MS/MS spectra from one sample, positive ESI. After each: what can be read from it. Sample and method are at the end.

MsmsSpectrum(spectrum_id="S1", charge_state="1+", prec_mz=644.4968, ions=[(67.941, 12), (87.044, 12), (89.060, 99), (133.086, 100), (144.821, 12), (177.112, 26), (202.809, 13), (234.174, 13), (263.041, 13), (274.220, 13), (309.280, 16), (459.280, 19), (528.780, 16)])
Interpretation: C32H70NO11+; most likely C32H66O11 as [M+NH4]+. No structure assigned. Class: Organooxygen compounds. Confidence 0.86.
Annotated peaks: 87.044 C4H7O2+ | 89.060 C4H9O2+ | 133.086 C6H13O3+ | 177.112 C8H17O4+ | 309.280 C20H37O2+ | 459.280 C20H43O11+
Ranked candidates for C32H66O11 [M+NH4]+: CCCCCCCCCCCCOCCOCCOCCOCCOCCOCCOCCOCCOCCOCCO: 37% | CC(C)CC(C)CC(CC(C)C)OCCOCCOCCOCCOCCOCCOCCOCCOCCOCCO: 6% | CCCCCCCCCCC(C)OCCOCCOCCOCCOCCOCCOCCOCCOCCOCCO (in silico): 4% | something else: 53%

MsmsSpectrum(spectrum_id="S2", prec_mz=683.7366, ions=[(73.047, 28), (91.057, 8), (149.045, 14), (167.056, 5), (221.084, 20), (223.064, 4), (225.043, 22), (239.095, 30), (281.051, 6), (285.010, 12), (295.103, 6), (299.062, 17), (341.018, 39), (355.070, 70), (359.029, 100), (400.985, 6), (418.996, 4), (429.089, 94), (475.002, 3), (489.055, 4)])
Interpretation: Reads as siloxane background ion. Confidence 0.95.

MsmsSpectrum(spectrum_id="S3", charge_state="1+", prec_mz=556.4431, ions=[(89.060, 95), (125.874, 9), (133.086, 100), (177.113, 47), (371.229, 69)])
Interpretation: [M+NH4]+ of C28H58O9; probably Octaethylene glycol monododecyl ether, CCCCCCCCCCCCOCCOCCOCCOCCOCCOCCOCCOCCO or a near isomer. Class: Organooxygen compounds. Confidence 0.75.
Annotated peaks: 89.060 C4H9O2+ | 133.086 C6H13O3+ | 177.113 C8H17O4+ | 371.229 C16H35O9+
Ranked candidates for C28H58O9 [M+NH4]+: Octaethylene glycol monododecyl ether, CCCCCCCCCCCCOCCOCCOCCOCCOCCOCCOCCOCCO: 75% | something else: 25%

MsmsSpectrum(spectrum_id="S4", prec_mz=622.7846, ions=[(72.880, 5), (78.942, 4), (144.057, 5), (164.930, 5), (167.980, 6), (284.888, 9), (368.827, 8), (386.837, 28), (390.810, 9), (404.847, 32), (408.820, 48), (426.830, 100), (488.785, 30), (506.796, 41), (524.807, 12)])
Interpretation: Reads as inorganic or metal-containing ion. Confidence 0.80.

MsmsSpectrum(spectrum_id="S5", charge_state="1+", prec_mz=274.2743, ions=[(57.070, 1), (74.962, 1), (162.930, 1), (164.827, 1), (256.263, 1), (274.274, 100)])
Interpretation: C16H36NO2+; most likely C16H35NO2 as [M+H]+. No structure assigned.

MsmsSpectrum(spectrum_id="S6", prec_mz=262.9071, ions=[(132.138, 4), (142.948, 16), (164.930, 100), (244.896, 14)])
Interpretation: Reads as inorganic or metal-containing ion. Confidence 0.80.

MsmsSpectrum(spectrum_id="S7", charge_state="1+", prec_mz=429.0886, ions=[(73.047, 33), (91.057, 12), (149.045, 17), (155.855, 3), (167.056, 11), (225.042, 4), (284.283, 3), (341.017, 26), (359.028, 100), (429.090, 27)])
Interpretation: Reads as siloxane background ion. Confidence 0.95.

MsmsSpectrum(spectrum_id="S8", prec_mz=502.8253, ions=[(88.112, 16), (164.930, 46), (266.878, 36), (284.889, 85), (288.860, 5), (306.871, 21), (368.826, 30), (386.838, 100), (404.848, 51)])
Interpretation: Reads as inorganic or metal-containing ion. Confidence 0.80.

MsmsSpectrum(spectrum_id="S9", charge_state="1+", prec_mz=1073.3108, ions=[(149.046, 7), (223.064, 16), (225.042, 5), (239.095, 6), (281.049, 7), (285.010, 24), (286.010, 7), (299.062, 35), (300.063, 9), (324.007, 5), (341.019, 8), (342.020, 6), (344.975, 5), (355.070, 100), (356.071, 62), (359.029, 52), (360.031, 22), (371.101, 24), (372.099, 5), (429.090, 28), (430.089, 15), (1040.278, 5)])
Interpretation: Reads as siloxane background ion. Confidence 0.95.

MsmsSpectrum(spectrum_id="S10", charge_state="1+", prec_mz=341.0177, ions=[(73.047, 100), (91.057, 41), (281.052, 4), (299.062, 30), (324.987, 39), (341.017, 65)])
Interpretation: Reads as siloxane background ion. Confidence 0.95.

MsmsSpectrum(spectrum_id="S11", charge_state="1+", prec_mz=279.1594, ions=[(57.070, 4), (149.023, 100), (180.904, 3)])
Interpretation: C16H23O4+; most likely C16H22O4 as [M+H]+. No structure assigned. Class: Benzene and substituted derivatives. Confidence 0.77.
Annotated peaks: 57.070 C4H9+ | 149.023 C8H5O3+
Ranked candidates for C16H22O4 [M+H]+: Dibutyl phthalate, CCCCOC(=O)c1ccccc1C(=O)OCCCC: 47% | Octyl hydrogen phthalate, CCCCCCCCOC(=O)c1ccccc1C(=O)O: 8% | Diisobutyl phthalate, CC(C)COC(=O)c1ccccc1C(=O)OCC(C)C: 6% | Butyl isobutyl phthalate, CCCCOC(=O)c1ccccc1C(=O)OCC(C)C: 4% | something else: 35%

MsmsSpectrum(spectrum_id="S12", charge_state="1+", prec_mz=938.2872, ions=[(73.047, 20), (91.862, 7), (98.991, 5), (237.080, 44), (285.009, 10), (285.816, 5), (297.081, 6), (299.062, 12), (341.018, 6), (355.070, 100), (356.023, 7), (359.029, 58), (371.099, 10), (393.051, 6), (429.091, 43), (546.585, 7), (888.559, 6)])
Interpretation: Reads as siloxane background ion. Confidence 0.95.

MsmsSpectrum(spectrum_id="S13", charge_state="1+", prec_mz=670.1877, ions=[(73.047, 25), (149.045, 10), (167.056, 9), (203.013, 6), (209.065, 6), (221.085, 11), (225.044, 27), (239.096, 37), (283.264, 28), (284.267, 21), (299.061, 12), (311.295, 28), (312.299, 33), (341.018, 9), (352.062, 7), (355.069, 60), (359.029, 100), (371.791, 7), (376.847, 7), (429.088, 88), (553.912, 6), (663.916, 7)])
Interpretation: Reads as siloxane background ion. Confidence 0.95.

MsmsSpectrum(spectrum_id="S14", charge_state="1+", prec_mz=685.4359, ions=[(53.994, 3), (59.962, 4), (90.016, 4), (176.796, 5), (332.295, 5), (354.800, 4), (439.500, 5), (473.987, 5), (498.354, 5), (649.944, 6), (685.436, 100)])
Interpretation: Tentative composition C42H63NaO4P+. This ion alone may not settle the call.

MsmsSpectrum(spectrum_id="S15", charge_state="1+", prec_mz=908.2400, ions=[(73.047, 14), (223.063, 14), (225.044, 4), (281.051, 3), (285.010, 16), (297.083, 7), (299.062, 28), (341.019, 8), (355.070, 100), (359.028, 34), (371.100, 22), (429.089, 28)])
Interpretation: Reads as siloxane background ion. Confidence 0.95.

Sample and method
Sample origin: Homo sapiens
Mass spectrometer: Thermo Q Exactive Orbitrap
Study design: Lipidomics of LNCaP AI prostate cancer cells, with THEM6 knockout clones studied against control cells. Runs are labelled T0, T1 and T7 across three independent experiments, and in positive and negative polarity.
Method: positive polarity, reversed-phase C18
Material: LNCaP AI cells
Extract: butanol-methanol (1:1)
Sample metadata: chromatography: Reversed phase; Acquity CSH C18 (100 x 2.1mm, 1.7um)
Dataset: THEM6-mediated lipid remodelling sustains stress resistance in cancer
